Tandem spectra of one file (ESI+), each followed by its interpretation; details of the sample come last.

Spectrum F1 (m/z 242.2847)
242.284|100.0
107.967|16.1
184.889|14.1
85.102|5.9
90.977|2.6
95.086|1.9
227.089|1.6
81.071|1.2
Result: Composition C16H36N+; not identified further. A better scan would help confirm this. RT = 319 s

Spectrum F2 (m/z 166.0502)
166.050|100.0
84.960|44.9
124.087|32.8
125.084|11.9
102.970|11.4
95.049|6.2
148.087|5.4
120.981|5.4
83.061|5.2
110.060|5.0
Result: Composition C8H8NO3+; not identified further. A better scan would help confirm this. RT = 313 s

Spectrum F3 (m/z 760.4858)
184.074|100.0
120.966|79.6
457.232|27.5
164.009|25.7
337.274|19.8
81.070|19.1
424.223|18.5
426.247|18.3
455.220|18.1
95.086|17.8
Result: Not annotated. RT = 309 s

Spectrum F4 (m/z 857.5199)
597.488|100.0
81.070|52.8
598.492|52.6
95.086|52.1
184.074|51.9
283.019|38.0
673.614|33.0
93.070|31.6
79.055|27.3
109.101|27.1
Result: No confident match or formula. RT = 319 s

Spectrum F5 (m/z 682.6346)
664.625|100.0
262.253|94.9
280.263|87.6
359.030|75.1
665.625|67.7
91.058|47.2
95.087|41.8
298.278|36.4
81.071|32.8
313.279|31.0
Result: C42H84NO5+; most likely C42H83NO5 as [M+H]+. No structure assigned. RT = 332 s

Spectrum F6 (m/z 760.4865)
184.074|100.0
120.966|92.0
424.222|24.9
164.011|24.8
337.274|22.2 (C21H37O3+)
457.233|20.1
95.086|19.5 (C7H11+)
426.237|18.3 (C20H38NNaO5P+)
455.218|18.1
81.070|17.2 (C6H9+)
Result: Ion formula probably C41H72NNaO8P+. Likely class: Glycerophospholipids. This ion alone may not settle the call. RT = 315 s

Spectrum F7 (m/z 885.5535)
607.255|100.0 (C35H35N4O6+)
547.234|82.3 (C33H31N4O4+)
608.259|45.1
548.237|30.6
184.073|28.6
606.252|11.9
579.266|10.2
519.237|8.0
475.219|6.8 (C35H27N2+)
609.277|5.7
Result: C55H73N4O6+; most likely C55H72N4O6 as [M+H]+. No structure assigned. Likely class: Tetrapyrroles and derivatives. RT = 321 s.
Candidates for C55H72N4O6 [M+H]+, with the chance of each: C=CC1=C(C)C2=NC1=CC1=NC(=C(CC)C1=CO)C=c1[nH]c3c(c1C)C(=O)C(C(=O)OC)C=3C1=NC(=C2)C(C)C1CCC(=O)OCC=C(C)CCCC(C)CCCC(C)CCCC(C)C 30%; C=CC1=C(C)C2=NC1=CC1=NC(=CC3=NC4=C(C5=NC(=C2)C(C)C5CCC(=O)OCC=C(C)CCCC(C)CCCC(C)CCCC(C)C)C(O)(C(=O)OC)C(=O)C4=C3C)C(CC)=C1C 7%; C=CC1=C2C=C3N=C(C=c4[nH]c5c(c4C)C(=O)C(C(=O)OC)C=5C4=NC(=CC(=N2)C1=CO)C(C)C4CCC(=O)OCC=C(C)CCCC(C)CCCC(C)CCCC(C)C)C(CC)=C3C 4%; something else 59%

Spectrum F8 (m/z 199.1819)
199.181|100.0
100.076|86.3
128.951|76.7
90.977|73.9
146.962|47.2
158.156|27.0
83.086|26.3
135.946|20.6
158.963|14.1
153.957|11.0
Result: Ion formula probably C11H23N2O+. The call may need more than this one scan. Some main peaks are unassigned, so the spectrum may be mixed. RT = 306 s

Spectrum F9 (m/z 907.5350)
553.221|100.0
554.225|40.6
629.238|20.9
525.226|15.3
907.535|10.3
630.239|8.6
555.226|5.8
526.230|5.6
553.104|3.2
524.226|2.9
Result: Ion formula probably C55H72N4NaO6+. RT = 330 s.
Candidates for C55H72N4O6 [M+Na]+, with the chance of each: Pheophytin-b, C=Cc1c(C)c2cc3nc(c4c5[nH]c(cc6nc(cc1[nH]2)C(C=O)=C6CC)c(C)c5C(=O)C4C(=O)OC)C(CCC(=O)OCC=C(C)CCCC(C)CCCC(C)CCCC(C)C)C3C 13%; something else 87%

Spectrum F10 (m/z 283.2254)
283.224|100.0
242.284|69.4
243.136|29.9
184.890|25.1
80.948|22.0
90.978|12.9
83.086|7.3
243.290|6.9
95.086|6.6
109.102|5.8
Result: Unknown. RT = 316 s

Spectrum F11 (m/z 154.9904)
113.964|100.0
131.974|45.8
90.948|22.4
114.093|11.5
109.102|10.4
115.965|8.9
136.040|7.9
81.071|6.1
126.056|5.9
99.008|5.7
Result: Reads as iron adduct ion (FeC4H7N2O+). RT = 307 s

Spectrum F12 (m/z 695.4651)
597.489|100.0 (C37H66NaO4+ (loss of H3PO4))
81.070|71.3 (C6H9+)
95.086|65.5 (C7H11+)
598.489|54.0
93.070|39.3 (C7H9+)
107.087|30.9
109.103|30.0
121.103|28.9
135.119|28.0
79.055|22.9 (C6H7+)
Result: Probably PA 34:2, C37H69O8P, as [M+Na]+. A better scan would help confirm this. RT = 320 s

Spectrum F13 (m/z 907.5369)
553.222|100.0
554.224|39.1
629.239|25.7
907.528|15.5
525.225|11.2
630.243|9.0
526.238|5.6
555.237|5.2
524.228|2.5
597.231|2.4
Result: Ion formula probably C55H72N4NaO6+. RT = 324 s.
Candidates for C55H72N4O6 [M+Na]+, with the chance of each: Pheophytin-b, C=Cc1c(C)c2cc3nc(c4c5[nH]c(cc6nc(cc1[nH]2)C(C=O)=C6CC)c(C)c5C(=O)C4C(=O)OC)C(CCC(=O)OCC=C(C)CCCC(C)CCCC(C)CCCC(C)C)C3C 13%; something else 87%

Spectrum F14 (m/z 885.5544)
607.255|100.0 (C35H35N4O6+)
547.234|75.4 (C33H31N4O4+)
608.259|42.6
548.237|28.8
184.073|15.8 (C9H12O4+•)
606.248|11.5 (C35H34N4O6+•)
579.260|10.6 (C34H35N4O5+)
519.238|9.8 (C32H31N4O3+)
609.262|7.3
580.263|4.8
Result: C55H73N4O6+; most likely C55H72N4O6 as [M+H]+. No structure assigned. Likely class: Tetrapyrroles and derivatives. RT = 327 s.
Candidates for C55H72N4O6 [M+H]+, with the chance of each: C=CC1=C(C)C2=NC1=CC1=NC(=C(CC)C1=CO)C=c1[nH]c3c(c1C)C(=O)C(C(=O)OC)C=3C1=NC(=C2)C(C)C1CCC(=O)OCC=C(C)CCCC(C)CCCC(C)CCCC(C)C 30%; C=CC1=C(C)C2=NC1=CC1=NC(=CC3=NC4=C(C5=NC(=C2)C(C)C5CCC(=O)OCC=C(C)CCCC(C)CCCC(C)CCCC(C)C)C(O)(C(=O)OC)C(=O)C4=C3C)C(CC)=C1C 7%; C=CC1=C2C=C3N=C(C=c4[nH]c5c(c4C)C(=O)C(C(=O)OC)C=5C4=NC(=CC(=N2)C1=CO)C(C)C4CCC(=O)OCC=C(C)CCCC(C)CCCC(C)CCCC(C)C)C(CC)=C3C 4%; something else 59%

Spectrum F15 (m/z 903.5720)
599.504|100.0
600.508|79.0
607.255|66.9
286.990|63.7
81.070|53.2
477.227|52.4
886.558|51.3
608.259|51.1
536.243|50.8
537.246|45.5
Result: No confident match or formula. RT = 331 s

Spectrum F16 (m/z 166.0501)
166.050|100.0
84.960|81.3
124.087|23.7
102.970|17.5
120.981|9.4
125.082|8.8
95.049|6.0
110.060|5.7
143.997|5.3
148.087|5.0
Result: Composition C8H8NO3+; not identified further. A better scan would help confirm this. Some main peaks are unassigned, so the spectrum may be mixed. RT = 307 s

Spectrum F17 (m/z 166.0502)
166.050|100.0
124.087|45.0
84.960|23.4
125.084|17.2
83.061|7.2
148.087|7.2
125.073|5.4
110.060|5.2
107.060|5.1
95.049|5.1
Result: Composition C8H8NO3+; not identified further. A better scan would help confirm this. RT = 319 s

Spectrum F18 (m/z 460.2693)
119.086|100.0 (C9H11+)
135.082|19.7
120.090|12.5
184.891|5.2
107.086|3.5
302.014|3.3
129.989|3.1
Result: C26H38NO6+; most likely C26H34O6 as [M+NH4]+. No structure assigned. A better scan would help confirm this. RT = 305 s

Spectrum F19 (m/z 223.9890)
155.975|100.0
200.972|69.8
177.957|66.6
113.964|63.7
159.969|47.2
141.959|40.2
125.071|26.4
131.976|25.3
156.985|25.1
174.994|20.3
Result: Likely inorganic or metal-containing ion. RT = 305 s

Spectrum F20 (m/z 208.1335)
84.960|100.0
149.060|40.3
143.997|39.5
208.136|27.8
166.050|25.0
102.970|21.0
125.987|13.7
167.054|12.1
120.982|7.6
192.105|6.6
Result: Ion formula probably C12H18NO2+. Some main peaks are unassigned, so the spectrum may be mixed. RT = 311 s

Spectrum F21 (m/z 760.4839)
184.073|100.0
120.966|66.4
164.008|28.1 (C2H8NNaO4P+)
457.232|21.4 (C21H39NaO7P+)
455.217|15.2
81.070|15.2 (C6H9+)
426.238|13.2 (C20H38NNaO5P+)
335.258|13.1
424.222|12.6 (C20H36NNaO5P+)
95.086|12.6 (C7H11+)
Result: Ion formula probably C41H72NNaO8P+. This ion alone may not settle the call. RT = 327 s

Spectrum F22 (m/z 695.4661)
597.487|100.0 (C37H66NaO4+ (loss of H3PO4))
95.085|69.0 (C7H11+)
81.070|57.7 (C6H9+)
598.492|45.4
93.070|34.0 (C7H9+)
121.103|27.1
109.101|26.5 (C8H13+)
107.087|24.9
599.511|24.0
79.055|22.3 (C6H7+)
Result: Probably PA 34:2, C37H69O8P, as [M+Na]+. A better scan would help confirm this. RT = 326 s

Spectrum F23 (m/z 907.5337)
553.221|100.0
554.223|52.9 (C36H30N2O4+•)
629.242|28.1
525.235|13.8 (C30H34N2NaO5+)
630.244|7.3
226.955|6.8
90.978|4.9
833.142|4.7
158.966|4.6
369.300|3.8
Result: Ion formula probably C55H72N4NaO6+. RT = 319 s.
Candidates for C55H72N4O6 [M+Na]+, with the chance of each: Pheophytin-b, C=Cc1c(C)c2cc3nc(c4c5[nH]c(cc6nc(cc1[nH]2)C(C=O)=C6CC)c(C)c5C(=O)C4C(=O)OC)C(CCC(=O)OCC=C(C)CCCC(C)CCCC(C)CCCC(C)C)C3C 12%; something else 88%

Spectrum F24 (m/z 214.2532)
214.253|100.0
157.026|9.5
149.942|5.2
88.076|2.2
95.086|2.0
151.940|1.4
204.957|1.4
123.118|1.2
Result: Composition C14H32N+; not identified further. A better scan would help confirm this. RT = 306 s

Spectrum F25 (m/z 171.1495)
171.149|100.0 (C9H19N2O+ precursor)
89.071|74.9 (C3H9N2O+ (loss of C6H10))
83.086|13.8 (C6H11+ (loss of C3H8N2O))
122.021|4.8
109.103|4.2
150.015|2.8
148.979|2.4
111.045|1.8
90.075|1.7
Result: C9H19N2O+; most likely C9H18N2O as [M+H]+. No structure assigned. A better scan would help confirm this. RT = 310 s.
Candidates for C9H18N2O [M+H]+, with the chance of each: 1-Cyclohexyl-3-ethylurea, CCNC(=O)NC1CCCCC1 11%; something else 89%

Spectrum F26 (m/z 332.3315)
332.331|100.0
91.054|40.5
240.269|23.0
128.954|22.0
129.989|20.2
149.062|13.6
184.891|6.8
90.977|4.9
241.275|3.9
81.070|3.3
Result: Composition C23H42N+; not identified further. A better scan would help confirm this. RT = 306 s

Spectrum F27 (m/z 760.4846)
184.073|100.0
120.966|75.1
164.008|24.5 (C2H8NNaO4P+)
457.232|21.7 (C21H39NaO7P+)
455.218|21.4
424.223|20.4
426.239|17.2
311.257|15.7
81.070|15.1 (C6H9+)
337.274|14.9 (C21H37O3+)
Result: Ion formula probably C41H72NNaO8P+. This ion alone may not settle the call. RT = 321 s

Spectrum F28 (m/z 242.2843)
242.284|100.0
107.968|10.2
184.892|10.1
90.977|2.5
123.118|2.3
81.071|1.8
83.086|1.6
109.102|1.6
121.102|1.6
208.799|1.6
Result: Ion formula probably C16H36N+. A better scan would help confirm this. RT = 307 s

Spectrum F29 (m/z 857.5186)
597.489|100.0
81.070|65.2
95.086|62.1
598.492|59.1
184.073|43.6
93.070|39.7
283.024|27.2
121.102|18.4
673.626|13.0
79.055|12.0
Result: Unknown. RT = 309 s

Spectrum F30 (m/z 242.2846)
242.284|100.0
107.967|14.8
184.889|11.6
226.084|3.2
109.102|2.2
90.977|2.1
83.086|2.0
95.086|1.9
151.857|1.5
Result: Composition C16H36N+; not identified further. A better scan would help confirm this. RT = 313 s

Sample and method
Organism or sample type: Zea mays with Bacillus subtilis
Instrument: Q-Exactive
Preparation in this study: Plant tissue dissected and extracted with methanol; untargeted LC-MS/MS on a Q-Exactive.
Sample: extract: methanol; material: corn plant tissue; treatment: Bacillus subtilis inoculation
Title: Corn-Bacillus Interaction V
Tags: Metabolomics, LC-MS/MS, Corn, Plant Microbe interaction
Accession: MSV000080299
